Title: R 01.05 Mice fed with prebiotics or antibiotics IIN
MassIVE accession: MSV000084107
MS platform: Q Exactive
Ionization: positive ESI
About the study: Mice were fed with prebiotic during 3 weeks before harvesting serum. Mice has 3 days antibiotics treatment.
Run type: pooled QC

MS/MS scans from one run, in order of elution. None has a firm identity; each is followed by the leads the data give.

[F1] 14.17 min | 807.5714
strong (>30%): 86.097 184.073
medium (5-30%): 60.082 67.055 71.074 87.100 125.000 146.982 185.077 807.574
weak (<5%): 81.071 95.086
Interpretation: Probably PC 38:6, C46H80NO8P, as [M+H]+. The selected precursor is its M+1 isotope peak.

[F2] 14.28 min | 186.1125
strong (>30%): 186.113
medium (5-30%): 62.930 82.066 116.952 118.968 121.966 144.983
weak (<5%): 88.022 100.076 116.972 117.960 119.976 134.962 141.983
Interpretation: Likely inorganic or metal-containing ion. A better scan would help confirm this.

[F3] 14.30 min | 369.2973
strong (>30%): 57.071 [C4H9+] 67.055 [C5H7+] 69.071 [C5H9+] 81.071 [C6H9+] 83.086 [C6H11+] 93.070 [C7H9+] 95.086 [C7H11+] 105.070 [C8H9+] 109.102 [C8H13+] 119.086 [C9H11+] 135.117 [C10H15+] 147.117 [C11H15+] 161.132 369.298 [C20H42NaO4+ (precursor)]
Interpretation: Tentative composition C20H42NaO4+. This ion alone may not settle the call.

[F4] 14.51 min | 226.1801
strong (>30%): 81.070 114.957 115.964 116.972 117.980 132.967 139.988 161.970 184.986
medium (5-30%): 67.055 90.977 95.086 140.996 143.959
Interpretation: Tentative composition C13H24NO2+. This spectrum alone may not be enough to confirm it. Much of the strong signal is not assigned to this ion.

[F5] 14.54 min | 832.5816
strong (>30%): 86.097 [C5H12N+] 146.982 [C2H5NaO4P+] 832.581 [C46H84NNaO8P+ (precursor)]
medium (5-30%): 55.055 [C4H7+] 57.071 [C4H9+] 67.055 [C5H7+] 69.071 [C5H9+] 71.074 71.086 [C5H11+] 79.055 [C6H7+] 81.071 [C6H9+] 91.055 [C7H7+] 95.086 [C7H11+] 184.073 [C9H12O4+•]
Interpretation: Ion C46H84NNaO8P+, likely [M+Na]+ of C46H84NO8P; structure open. Class: Glycerophospholipids.

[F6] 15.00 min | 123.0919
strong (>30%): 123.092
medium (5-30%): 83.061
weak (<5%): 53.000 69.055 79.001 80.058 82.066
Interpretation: Fragments with one fitting formula: 83.061 C4H7N2+, 82.066 C5H8N+.

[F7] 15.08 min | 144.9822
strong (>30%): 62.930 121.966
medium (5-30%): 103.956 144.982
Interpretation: Likely inorganic or metal-containing ion.

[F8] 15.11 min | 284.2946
strong (>30%): 284.295 [C18H38NO+ (precursor)]
medium (5-30%): 53.003 57.071 [C4H9+] 58.062 88.076 [C4H10NO+ (C14H28 lost)] 107.967 157.099
Interpretation: Ion C18H38NO+, likely [M+H]+ of C18H37NO; structure open.

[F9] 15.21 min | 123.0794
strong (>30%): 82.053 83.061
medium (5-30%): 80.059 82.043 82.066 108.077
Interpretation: Fragments with one fitting formula: 83.061 C4H7N2+, 82.066 C5H8N+.

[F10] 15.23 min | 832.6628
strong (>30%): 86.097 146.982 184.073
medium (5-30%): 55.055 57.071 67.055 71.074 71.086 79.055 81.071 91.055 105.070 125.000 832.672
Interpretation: Fragments with one fitting formula: 105.070 C8H9+, 91.055 C7H7+, 86.097 C5H12N+, 81.071 C6H9+, 79.055 C6H7+, 71.086 C5H11+, 67.055 C5H7+, 57.071 C4H9+, 55.055 C4H7+.

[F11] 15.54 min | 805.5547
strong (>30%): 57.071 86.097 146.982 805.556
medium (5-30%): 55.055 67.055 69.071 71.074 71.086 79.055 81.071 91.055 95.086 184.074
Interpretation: Probably PC 36:4, C44H80NO8P, as [M+Na]+. The selected precursor is its M+1 isotope peak.

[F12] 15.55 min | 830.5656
strong (>30%): 86.097 [C5H12N+] 146.982 [C2H5NaO4P+] 184.074
medium (5-30%): 55.055 [C4H7+] 56.050 [C3H6N+] 57.071 [C4H9+] 67.055 [C5H7+] 69.071 [C5H9+] 71.074 79.055 [C6H7+] 81.070 [C6H9+] 91.055 [C7H7+] 95.086 [C7H11+] 830.566 [C46H82NNaO8P+ (precursor)]
Interpretation: Probably PC 38:5, C46H82NO8P, as [M+Na]+.

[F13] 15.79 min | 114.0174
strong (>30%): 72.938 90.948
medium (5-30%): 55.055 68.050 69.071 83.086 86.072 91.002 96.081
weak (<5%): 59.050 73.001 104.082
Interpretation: Likely inorganic or metal-containing ion.

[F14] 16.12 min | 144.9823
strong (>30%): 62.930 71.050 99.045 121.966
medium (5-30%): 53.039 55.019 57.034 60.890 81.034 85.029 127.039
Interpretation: Likely inorganic or metal-containing ion. A better scan would help confirm this.

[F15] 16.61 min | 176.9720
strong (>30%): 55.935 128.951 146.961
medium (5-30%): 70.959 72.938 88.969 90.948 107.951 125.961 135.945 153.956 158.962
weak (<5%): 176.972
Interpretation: Likely inorganic or metal-containing ion.
